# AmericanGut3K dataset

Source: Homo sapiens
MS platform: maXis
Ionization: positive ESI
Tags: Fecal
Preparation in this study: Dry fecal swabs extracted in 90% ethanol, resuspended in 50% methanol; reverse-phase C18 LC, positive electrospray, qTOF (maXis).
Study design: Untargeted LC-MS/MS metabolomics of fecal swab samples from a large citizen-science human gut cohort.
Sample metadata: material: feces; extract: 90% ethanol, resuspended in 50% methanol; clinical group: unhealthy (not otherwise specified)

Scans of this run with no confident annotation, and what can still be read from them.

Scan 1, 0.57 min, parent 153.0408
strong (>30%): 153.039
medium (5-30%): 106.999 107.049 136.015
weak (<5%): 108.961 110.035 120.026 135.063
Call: [M+H]+ of C5H4N4O2; best candidate, uncertain: Oxypurinol, O=c1nc2[nH][nH]cc-2c(=O)[nH]1.

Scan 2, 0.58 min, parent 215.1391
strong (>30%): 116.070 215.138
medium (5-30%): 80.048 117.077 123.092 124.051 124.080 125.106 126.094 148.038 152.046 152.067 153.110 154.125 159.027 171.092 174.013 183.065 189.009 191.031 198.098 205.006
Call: Tentative composition C10H19N2O3+.
Fragment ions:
- 116.070 C5H10NO2+ loss of C5H9NO
- 123.092 C7H11N2+ loss of C3H8O3
- 124.051 C7H8O2+•
- 125.106 C7H13N2+ loss of C3H6O3
- 215.138 C10H19N2O3+ (precursor)

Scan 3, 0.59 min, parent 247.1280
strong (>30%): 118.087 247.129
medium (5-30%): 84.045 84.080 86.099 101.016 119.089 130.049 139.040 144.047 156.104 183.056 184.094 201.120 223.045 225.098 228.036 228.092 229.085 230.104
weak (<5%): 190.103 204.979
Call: C10H19N2O5+; most likely C10H18N2O5 as [M+H]+. No structure assigned.

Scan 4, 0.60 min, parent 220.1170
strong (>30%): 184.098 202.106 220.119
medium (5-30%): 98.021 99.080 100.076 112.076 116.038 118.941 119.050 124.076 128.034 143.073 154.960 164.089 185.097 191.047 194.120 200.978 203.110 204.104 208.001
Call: The ion is C9H18NO5+. A better scan would help confirm this.

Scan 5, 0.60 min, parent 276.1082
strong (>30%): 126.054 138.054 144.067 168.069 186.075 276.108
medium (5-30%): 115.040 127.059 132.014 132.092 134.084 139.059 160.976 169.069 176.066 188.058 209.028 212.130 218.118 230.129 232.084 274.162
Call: The ion is C11H18NO7+. A better scan would help confirm this.

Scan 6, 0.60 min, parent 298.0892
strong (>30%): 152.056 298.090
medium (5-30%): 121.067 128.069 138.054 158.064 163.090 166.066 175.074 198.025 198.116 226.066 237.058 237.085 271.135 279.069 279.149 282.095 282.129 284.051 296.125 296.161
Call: Tentative composition C11H17NNaO7+. Another ion of the same compound would help confirm this.

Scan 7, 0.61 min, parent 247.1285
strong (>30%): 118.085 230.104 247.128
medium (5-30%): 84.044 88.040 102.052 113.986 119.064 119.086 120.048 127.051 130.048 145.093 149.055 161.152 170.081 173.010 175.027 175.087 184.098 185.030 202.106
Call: Tentative composition C10H19N2O5+.

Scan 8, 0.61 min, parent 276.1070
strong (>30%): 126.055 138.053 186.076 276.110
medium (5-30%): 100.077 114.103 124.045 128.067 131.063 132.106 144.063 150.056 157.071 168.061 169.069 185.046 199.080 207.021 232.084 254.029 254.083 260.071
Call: Tentative composition C11H18NO7+.

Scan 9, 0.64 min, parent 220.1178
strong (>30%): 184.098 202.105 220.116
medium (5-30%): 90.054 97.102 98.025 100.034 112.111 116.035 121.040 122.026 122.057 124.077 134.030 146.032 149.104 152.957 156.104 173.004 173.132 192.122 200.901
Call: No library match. Formula: undetermined. By mass alone: 112.111 C7H14N+, 90.054 C3H8NO2+.

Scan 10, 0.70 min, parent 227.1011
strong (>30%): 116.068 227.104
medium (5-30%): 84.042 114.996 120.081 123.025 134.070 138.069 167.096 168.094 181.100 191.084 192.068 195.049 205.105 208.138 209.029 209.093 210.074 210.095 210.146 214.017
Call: The ion is C10H15N2O4+. A better scan would help confirm this.

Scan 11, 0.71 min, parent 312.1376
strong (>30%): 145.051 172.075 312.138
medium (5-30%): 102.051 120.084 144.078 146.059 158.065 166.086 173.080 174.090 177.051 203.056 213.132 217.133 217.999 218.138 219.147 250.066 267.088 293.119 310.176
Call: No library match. Formula: undetermined. By mass alone: 166.086 C9H12NO2+.

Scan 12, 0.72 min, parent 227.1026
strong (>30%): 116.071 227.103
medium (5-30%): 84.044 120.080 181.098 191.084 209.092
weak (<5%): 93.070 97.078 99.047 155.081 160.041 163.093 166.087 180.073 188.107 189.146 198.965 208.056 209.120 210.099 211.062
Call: C10H15N2O4+; most likely C10H14N2O4 as [M+H]+. No structure assigned.
Possible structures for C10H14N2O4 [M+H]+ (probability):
- PyroGlu-Pro, O=C1CCC(C(=O)N2CCCC2C(=O)O)N1 (14%)
- something else (86%)
Fragment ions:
- 84.044 C4H6NO+ loss of C6H9NO3
- 93.070 C7H9+ loss of C3H6N2O4
- 116.071 C5H10NO2+ loss of C5H5NO2
- 120.080 C8H10N+ loss of C2H5NO4
- 155.081 C7H11N2O2+ loss of C3H4O2
- 166.087 C9H12NO2+ loss of CH3NO2
- 209.092 C10H13N2O3+ loss of H2O
- 210.099 C10H14N2O3+•
- 227.103 C10H15N2O4+ (precursor)

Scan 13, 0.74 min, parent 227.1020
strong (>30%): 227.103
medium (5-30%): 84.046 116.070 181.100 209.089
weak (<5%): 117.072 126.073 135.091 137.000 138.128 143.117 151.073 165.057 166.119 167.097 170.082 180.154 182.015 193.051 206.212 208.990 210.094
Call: The ion is C10H15N2O4+. A better scan would help confirm this.

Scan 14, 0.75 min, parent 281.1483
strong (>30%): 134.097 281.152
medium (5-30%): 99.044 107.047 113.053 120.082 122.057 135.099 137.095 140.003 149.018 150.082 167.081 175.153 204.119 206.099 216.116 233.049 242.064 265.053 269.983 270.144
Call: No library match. Formula: undetermined. By mass alone: 167.081 C8H11N2O2+, 134.097 C9H12N+, 99.044 C5H7O2+.

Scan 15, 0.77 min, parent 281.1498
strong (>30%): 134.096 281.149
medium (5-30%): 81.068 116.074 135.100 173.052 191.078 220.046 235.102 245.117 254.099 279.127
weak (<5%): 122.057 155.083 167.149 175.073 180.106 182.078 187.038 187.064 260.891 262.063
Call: Tentative composition C14H21N2O4+. A better scan would help confirm this.
Possible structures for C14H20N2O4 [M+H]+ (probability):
- Tyrosyl-Valine, CC(C)C(NC(=O)C(N)Cc1ccc(O)cc1)C(=O)O (7%)
- CCCC(NC(=O)C(N)Cc1ccc(O)cc1)C(=O)O (in silico) (4%)
- something else (89%)
Fragment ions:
- 134.096 C9H12N+ loss of C5H9NO4
- 281.149 C14H21N2O4+ (precursor)

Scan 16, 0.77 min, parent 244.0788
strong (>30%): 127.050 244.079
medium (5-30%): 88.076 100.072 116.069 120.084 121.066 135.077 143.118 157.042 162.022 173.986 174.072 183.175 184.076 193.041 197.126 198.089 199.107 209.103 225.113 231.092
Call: Tentative composition C8H15NNaO6+. Another ion of the same compound would help confirm this.

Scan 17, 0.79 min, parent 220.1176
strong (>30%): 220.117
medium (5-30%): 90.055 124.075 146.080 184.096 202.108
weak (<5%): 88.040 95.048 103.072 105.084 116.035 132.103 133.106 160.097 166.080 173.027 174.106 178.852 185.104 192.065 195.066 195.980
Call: Likely pantothenic acid, CC(C)(CO)C(O)C(=O)NCCC(=O)O (C9H17NO5, [M+H]+). Class: Organooxygen compounds. A better scan would help confirm this.
Possible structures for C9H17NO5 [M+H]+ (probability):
- pantothenic acid, CC(C)(CO)C(O)C(=O)NCCC(=O)O (86%)
- something else (14%)
Fragment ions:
- 88.040 C3H6NO2+ loss of C6H12O3
- 90.055 C3H8NO2+ loss of C6H10O3
- 124.075 C7H10NO+ loss of C2H8O4
- 146.080 C6H12NO3+ (piece *NC(=O)C(O)C(C)(C)CO)
- 160.097 C7H14NO3+ (piece *CNC(=O)C(O)C(C)(C)CO)
- 184.096 C9H14NO3+ loss of 2 H2O
- 202.108 C9H16NO4+ loss of H2O
- 220.117 C9H18NO5+ (precursor)

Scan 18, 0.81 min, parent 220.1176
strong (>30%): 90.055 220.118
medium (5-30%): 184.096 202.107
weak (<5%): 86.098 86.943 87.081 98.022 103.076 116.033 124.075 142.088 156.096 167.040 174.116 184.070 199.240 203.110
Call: Likely pantothenic acid, CC(C)(CO)C(O)C(=O)NCCC(=O)O (C9H17NO5, [M+H]+).
Possible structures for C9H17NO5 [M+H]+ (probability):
- pantothenic acid, CC(C)(CO)C(O)C(=O)NCCC(=O)O (89%)
- something else (11%)
Fragment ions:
- 87.081 C5H11O+ loss of C4H7NO4
- 90.055 C3H8NO2+ loss of C6H10O3
- 124.075 C7H10NO+ loss of C2H8O4
- 184.096 C9H14NO3+ loss of 2 H2O
- 202.107 C9H16NO4+ loss of H2O
- 220.118 C9H18NO5+ (precursor)

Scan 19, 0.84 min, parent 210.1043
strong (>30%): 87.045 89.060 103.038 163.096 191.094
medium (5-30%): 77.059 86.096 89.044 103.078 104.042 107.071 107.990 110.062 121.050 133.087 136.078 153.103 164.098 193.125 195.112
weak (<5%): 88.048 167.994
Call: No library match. Formula: undetermined.

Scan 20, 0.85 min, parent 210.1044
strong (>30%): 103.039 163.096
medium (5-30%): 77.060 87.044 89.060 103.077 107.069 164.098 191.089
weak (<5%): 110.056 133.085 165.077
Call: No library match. Formula: undetermined.

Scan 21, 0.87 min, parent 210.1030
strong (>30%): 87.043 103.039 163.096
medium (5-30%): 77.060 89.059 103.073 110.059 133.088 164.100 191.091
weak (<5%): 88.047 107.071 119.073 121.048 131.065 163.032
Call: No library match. Formula: undetermined.

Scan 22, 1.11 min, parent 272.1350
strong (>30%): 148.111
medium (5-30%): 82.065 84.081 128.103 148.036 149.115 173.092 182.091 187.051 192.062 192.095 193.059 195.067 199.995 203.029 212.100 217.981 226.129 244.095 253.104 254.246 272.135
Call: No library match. Formula: undetermined. Mass differences fit CH2O2 to 226.129. By mass alone: 84.081 C5H10N+.
